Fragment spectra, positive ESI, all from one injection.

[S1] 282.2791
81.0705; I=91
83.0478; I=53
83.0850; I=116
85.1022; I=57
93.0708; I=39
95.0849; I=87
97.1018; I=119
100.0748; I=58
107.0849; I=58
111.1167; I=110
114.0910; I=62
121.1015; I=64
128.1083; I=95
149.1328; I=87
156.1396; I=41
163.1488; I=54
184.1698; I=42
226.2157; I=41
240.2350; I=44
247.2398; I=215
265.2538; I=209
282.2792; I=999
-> The ion is C18H36NO+. Confidence 1.00. Elutes at 351 s.
Assigned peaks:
- m/z 81.0705 C6H9+
- m/z 83.0850 C6H11+
- m/z 85.1022 C6H13+
- m/z 93.0708 C7H9+
- m/z 95.0849 C7H11+
- m/z 97.1018 C7H13+
- m/z 100.0748 C5H10NO+
- m/z 107.0849 C8H11+
- m/z 111.1167 C8H15+
- m/z 114.0910 C6H12NO+
- m/z 121.1015 C9H13+
- m/z 149.1328 C11H17+
- m/z 184.1698 C11H22NO+
- m/z 226.2157 C14H28NO+
- m/z 265.2538 C18H33O+
- m/z 282.2792 C18H36NO+ precursor

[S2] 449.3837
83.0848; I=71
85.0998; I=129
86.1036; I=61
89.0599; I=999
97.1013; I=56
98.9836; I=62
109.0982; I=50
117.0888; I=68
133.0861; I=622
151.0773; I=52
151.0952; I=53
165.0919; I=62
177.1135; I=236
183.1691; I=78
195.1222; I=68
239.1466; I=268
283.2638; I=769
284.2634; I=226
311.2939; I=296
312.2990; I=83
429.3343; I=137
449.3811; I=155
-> Ion formula probably C25H53O6+. This scan alone may not settle the call. Elutes at 352 s.

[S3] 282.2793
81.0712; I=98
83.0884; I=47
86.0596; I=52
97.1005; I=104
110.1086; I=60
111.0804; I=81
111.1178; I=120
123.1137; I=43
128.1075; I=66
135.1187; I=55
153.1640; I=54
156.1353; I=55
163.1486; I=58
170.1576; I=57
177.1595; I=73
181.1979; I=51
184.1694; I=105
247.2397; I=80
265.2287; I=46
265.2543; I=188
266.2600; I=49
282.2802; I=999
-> The ion is C18H36NO+. Elutes at 353 s.

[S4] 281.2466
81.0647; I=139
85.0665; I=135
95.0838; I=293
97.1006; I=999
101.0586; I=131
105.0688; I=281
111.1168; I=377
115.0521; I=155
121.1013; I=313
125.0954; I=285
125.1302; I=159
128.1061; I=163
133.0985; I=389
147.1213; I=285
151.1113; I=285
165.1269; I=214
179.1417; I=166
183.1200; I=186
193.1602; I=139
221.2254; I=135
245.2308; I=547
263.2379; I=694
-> The ion is C18H33O2+. Elutes at 362 s.

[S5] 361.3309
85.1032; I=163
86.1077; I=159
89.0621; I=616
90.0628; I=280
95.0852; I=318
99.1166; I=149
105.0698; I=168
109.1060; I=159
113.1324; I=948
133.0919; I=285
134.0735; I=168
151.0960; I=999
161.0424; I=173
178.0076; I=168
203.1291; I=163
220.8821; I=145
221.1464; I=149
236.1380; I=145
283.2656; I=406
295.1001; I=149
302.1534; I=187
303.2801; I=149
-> Likely formula C21H44O4 ([M+H]+, ion C21H45O4+). Elutes at 367 s.

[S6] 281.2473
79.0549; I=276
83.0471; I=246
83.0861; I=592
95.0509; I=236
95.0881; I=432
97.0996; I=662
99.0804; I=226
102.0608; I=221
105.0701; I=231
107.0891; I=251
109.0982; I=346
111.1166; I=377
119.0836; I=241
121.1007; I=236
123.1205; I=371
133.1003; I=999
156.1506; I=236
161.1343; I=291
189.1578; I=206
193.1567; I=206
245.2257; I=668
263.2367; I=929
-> The ion is C18H33O2+. Some main peaks are unassigned, so the spectrum may be mixed. Elutes at 368 s.

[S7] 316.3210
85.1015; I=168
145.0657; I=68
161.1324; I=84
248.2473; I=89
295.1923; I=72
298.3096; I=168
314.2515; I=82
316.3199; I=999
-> The ion is C19H42NO2+. Elutes at 368 s.

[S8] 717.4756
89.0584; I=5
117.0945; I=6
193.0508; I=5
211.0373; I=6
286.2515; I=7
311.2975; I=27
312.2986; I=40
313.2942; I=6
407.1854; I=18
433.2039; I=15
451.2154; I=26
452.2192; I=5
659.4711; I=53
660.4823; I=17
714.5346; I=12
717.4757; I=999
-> [M+Na]+ of C36H70O12; a weak lead is CCCCCCCCCCCCCCCCCC(=O)OCCOCCOCCOCCOCCOCCOCCOCCOCC(=O)O or something close to it. This scan alone may not settle the call. Confidence 0.62. Elutes at 369 s.
Ranked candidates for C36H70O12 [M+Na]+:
- CCCCCCCCCCCCCCCCCC(=O)OCCOCCOCCOCCOCCOCCOCCOCCOCC(=O)O, p=0.62
- CCCCCCCCCC(=O)OCCOCCOCCOCCOCCOCCOCCOCCOCCOC(=O)CCCCCCC, p=0.04
- none of these, p=0.34
Assigned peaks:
- m/z 433.2039 C18H34NaO10+
- m/z 717.4757 C36H70NaO12+ precursor

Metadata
Organism or sample type: Homo sapiens
Acquired on: maXis
Material: feces (swab extract)
Extract: 90% ethanol
Study: AMG 500 09202016
MassIVE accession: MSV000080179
